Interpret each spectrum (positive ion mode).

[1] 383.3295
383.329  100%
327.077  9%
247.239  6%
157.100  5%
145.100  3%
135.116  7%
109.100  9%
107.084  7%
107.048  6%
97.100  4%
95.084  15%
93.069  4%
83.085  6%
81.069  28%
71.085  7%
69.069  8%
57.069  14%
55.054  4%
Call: Tentatively 3,5-cholestadien-7-one, CC(C)CCCC(C)C1CCC2C3C(=O)C=C4C=CCCC4(C)C3CCC12C or a related isomer (C27H42O, [M+H]+). Class: Steroids and steroid derivatives. RT = 2.2 min.
Peaks:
m/z 55.054 C4H7+
m/z 57.069 C4H9+
m/z 69.069 C5H9+
m/z 71.085 C5H11+
m/z 81.069 C6H9+
m/z 83.085 C6H11+
m/z 93.069 C7H9+
m/z 95.084 C7H11+
m/z 97.100 C7H13+
m/z 107.048 C7H7O+
m/z 107.084 C8H11+
m/z 109.100 C8H13+
m/z 135.116 C10H15+
m/z 145.100 C11H13+
m/z 157.100 C12H13+
m/z 247.239 C18H31+
m/z 383.329 C27H43O+ precursor
Possible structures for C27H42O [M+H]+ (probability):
3,5-cholestadien-7-one, CC(C)CCCC(C)C1CCC2C3C(=O)C=C4C=CCCC4(C)C3CCC12C, p=41%
CC(C)CCCC(C)C1CCC2C3=CC=C4CC(=O)CCC4(C)C3CCC21C, p=20%
CC(C)CCCC(C)C1CCC2C3=CC(=O)C4CC=CCC4(C)C3CCC21C, p=6%
something else, p=33%

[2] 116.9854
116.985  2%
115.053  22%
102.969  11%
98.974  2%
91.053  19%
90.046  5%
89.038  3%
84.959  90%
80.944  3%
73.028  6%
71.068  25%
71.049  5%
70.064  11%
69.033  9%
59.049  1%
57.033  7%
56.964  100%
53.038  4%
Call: Reads as inorganic or metal-containing ion. RT = 2.3 min

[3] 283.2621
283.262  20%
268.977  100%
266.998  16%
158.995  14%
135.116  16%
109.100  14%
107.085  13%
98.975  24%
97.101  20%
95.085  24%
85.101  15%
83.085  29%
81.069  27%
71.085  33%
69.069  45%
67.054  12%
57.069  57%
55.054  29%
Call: Ion formula C18H35O2+; adduct and structure open. Class: Fatty Acyls. RT = 2.1 min.
Peaks:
m/z 55.054 C4H7+
m/z 57.069 C4H9+
m/z 67.054 C5H7+
m/z 69.069 C5H9+
m/z 71.085 C5H11+
m/z 81.069 C6H9+
m/z 83.085 C6H11+
m/z 85.101 C6H13+
m/z 95.085 C7H11+
m/z 97.101 C7H13+
m/z 107.085 C8H11+
m/z 109.100 C8H13+
m/z 135.116 C10H15+
m/z 283.262 C18H35O2+ precursor

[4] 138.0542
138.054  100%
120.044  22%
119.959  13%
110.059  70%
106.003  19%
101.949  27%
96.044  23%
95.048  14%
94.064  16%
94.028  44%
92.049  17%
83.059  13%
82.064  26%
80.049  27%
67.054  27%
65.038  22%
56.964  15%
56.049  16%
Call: Tentatively 1-(2-hydroxyethyl)pyrrole-2-carboxylic acid, O=C(O)c1cccn1CCO or a related isomer (C7H9NO3, [M+H-H2O]+). RT = 2.2 min.
Peaks:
m/z 56.049 C3H6N+ (loss of C4H2O2)
m/z 65.038 C5H5+ (loss of C2H3NO2)
m/z 67.054 C5H7+ (loss of C2HNO2)
m/z 80.049 C5H6N+ (loss of C2H2O2)
m/z 82.064 C5H8N+ (loss of C2O2)
m/z 92.049 C6H6N+ (loss of CH2O2)
m/z 94.028 C5H4NO+ (loss of C2H4O)
m/z 94.064 C6H8N+ (loss of CO2)
m/z 95.048 C6H7O+ (loss of HNCO)
m/z 96.044 C5H6NO+ (loss of C2H2O)
m/z 110.059 C6H8NO+ (loss of CO)
m/z 120.044 C7H6NO+ (loss of H2O)
m/z 138.054 C7H8NO2+ precursor
Possible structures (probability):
1-(2-hydroxyethyl)pyrrole-2-carboxylic acid, O=C(O)c1cccn1CCO as [M+H-H2O]+, p=27%
4,5-dihydro-1H-pyrano[3,4-b]pyrrol-7-one, O=C1OCCc2cc[nH]c21 as [M+H]+, p=3%
something else, p=70%

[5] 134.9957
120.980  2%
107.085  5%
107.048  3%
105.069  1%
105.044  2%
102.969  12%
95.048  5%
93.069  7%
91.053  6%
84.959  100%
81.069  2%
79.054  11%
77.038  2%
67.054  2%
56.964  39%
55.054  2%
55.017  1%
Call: Reads as calcium adduct ion (CaC2H7O4+). RT = 2.2 min

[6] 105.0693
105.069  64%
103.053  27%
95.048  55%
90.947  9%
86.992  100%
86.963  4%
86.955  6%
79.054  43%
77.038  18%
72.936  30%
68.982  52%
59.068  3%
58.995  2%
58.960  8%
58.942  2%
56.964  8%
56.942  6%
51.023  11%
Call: Tentative composition C8H9+. RT = 2.2 min

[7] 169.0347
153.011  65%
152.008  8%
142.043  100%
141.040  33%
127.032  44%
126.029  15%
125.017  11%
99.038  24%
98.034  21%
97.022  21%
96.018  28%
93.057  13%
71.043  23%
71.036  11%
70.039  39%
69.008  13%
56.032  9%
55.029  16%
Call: Ion formula C5H5N4O3+; adduct and structure open. Much of the strong signal is not assigned to this ion. RT = 2.2 min

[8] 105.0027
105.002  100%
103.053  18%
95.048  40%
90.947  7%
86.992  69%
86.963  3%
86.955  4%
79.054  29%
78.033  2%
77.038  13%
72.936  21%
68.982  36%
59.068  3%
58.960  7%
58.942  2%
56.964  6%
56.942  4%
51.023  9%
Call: Neutral losses: H2O to 86.992, 2 H2O to 68.982. RT = 2.1 min

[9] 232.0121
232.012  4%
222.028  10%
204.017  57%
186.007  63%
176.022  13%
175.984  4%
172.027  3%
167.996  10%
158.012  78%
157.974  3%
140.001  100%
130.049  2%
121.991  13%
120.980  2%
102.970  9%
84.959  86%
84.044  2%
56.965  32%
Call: Reads as calcium adduct ion (CaC6H10NO6+). RT = 2.3 min

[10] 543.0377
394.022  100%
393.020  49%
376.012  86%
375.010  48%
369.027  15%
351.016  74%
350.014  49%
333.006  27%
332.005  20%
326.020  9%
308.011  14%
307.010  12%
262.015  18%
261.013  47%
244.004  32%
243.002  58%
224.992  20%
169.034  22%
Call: Candidate ion formulas, none certain: C16H19N2O17S+, score 0.08. RT = 2.3 min

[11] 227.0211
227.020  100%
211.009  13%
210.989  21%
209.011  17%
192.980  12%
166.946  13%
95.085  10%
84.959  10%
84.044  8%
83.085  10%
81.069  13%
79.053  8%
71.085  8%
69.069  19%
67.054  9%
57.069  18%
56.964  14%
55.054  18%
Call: Neutral losses: H2O to 209.011. Small ions: 84.044 C4H6NO+, 79.053 C6H7+, 71.085 C5H11+, 69.069 C5H9+, 67.054 C5H7+, 57.069 C4H9+, 55.054 C4H7+. RT = 2.2 min

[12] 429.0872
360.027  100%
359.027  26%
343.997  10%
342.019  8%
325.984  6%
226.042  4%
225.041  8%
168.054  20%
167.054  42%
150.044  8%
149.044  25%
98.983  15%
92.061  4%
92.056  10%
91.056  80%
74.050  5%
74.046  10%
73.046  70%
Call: Reads as siloxane background ion. This scan alone may not settle the call. RT = 2.2 min

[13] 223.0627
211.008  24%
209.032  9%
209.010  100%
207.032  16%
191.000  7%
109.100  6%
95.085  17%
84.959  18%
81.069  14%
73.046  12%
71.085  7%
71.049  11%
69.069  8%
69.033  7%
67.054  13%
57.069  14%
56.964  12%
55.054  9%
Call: Small ions: 95.085 C7H11+, 81.069 C6H9+, 71.085 C5H11+, 71.049 C4H7O+, 69.069 C5H9+, 69.033 C4H5O+, 67.054 C5H7+, 57.069 C4H9+, 55.054 C4H7+. RT = 2.1 min

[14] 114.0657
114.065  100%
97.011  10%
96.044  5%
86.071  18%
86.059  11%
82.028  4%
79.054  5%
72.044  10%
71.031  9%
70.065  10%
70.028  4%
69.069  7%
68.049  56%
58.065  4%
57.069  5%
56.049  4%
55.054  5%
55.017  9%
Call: Likely formula C4H7N3O ([M+H]+, ion C4H8N3O+). RT = 2.3 min

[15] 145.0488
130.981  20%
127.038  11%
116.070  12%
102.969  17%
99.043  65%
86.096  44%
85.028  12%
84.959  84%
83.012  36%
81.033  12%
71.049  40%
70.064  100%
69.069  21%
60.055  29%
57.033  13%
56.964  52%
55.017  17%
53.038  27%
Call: Neutral losses: CH2O2 to 99.043, C2H4O2 to 85.028, CH2O2 + H2O to 81.033, C2H2O3 to 71.049. Small ions: 127.038 C6H7O3+, 99.043 C5H7O2+, 85.028 C4H5O2+, 83.012 C4H3O2+, 81.033 C5H5O+, 71.049 C4H7O+, 69.069 C5H9+, 57.033 C3H5O+, 55.017 C3H3O+, 53.038 C4H5+. RT = 2.2 min

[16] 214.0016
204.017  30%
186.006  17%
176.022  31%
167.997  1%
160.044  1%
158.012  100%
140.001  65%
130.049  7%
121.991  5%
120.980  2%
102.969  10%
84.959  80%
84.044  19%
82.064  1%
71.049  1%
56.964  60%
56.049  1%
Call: Reads as calcium adduct ion (CaC6H8NO5+). RT = 2.3 min

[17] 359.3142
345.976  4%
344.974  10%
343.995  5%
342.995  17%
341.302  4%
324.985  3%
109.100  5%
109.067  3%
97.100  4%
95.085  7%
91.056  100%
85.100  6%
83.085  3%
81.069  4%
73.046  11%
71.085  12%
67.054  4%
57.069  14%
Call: Ion formula C21H43O4+; adduct and structure open. Much of the strong signal is not assigned to this ion. RT = 2.1 min

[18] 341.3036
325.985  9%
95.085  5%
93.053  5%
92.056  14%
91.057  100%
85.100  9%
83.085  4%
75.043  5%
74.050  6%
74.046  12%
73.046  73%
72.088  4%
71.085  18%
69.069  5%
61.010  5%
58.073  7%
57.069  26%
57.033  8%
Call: Ion formula C21H41O3+; adduct and structure open. This scan alone may not settle the call. Much of the strong signal is not assigned to this ion. RT = 2.2 min

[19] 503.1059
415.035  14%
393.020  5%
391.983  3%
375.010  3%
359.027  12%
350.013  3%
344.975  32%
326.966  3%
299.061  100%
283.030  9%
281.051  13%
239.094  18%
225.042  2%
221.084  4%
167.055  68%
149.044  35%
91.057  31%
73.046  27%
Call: Small ions: 167.055 C6H7N4O2+, 149.044 C6H5N4O+. RT = 2.2 min

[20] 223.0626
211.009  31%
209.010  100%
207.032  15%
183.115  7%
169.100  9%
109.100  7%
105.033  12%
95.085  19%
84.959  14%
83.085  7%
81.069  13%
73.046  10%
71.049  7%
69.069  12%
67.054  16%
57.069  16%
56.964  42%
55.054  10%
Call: Small ions: 95.085 C7H11+, 83.085 C6H11+, 81.069 C6H9+, 71.049 C4H7O+, 69.069 C5H9+, 67.054 C5H7+, 57.069 C4H9+, 55.054 C4H7+. RT = 2.2 min

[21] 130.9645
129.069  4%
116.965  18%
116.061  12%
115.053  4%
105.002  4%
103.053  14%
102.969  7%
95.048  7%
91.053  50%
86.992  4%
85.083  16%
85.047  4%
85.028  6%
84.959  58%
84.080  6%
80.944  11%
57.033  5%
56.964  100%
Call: Reads as inorganic or metal-containing ion. This scan alone may not settle the call. RT = 2.2 min

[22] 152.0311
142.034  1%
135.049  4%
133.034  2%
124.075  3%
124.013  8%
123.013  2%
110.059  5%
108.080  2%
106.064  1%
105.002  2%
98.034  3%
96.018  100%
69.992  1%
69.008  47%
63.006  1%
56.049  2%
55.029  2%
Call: Ion formula C5H7NNaO3+; adduct and structure open. This ion alone may not settle the call. RT = 2.3 min

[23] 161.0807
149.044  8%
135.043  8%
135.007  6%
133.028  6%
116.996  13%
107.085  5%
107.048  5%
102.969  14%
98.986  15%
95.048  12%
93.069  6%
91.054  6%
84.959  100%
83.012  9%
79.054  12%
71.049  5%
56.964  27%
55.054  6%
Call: Small ions: 107.085 C8H11+, 95.048 C6H7O+, 93.069 C7H9+, 71.049 C4H7O+, 55.054 C4H7+. RT = 2.1 min

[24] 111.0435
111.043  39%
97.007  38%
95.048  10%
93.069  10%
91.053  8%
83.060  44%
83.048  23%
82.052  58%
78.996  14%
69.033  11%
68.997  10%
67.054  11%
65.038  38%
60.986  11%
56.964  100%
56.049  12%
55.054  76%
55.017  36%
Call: Likely formula C6H6O2 ([M+H]+, ion C6H7O2+). RT = 2.2 min

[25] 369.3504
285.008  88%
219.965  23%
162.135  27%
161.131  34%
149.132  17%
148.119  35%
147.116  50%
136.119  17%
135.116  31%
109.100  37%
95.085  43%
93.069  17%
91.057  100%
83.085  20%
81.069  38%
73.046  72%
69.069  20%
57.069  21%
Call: Tentative composition C27H45+. This scan alone may not settle the call. Much of the strong signal is not assigned to this ion. RT = 2.2 min

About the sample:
Source: Homo sapiens
MS platform: Orbitrap Fusion Lumos
Study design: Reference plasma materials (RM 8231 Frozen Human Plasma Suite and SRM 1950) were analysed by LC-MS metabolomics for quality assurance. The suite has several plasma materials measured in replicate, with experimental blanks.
Method: C18 HSS T3, positive mode
Group: suite 3 material B
Extract: cold ethanol protein precipitation
Material: plasma (NIST RM 8231 suite)
Study: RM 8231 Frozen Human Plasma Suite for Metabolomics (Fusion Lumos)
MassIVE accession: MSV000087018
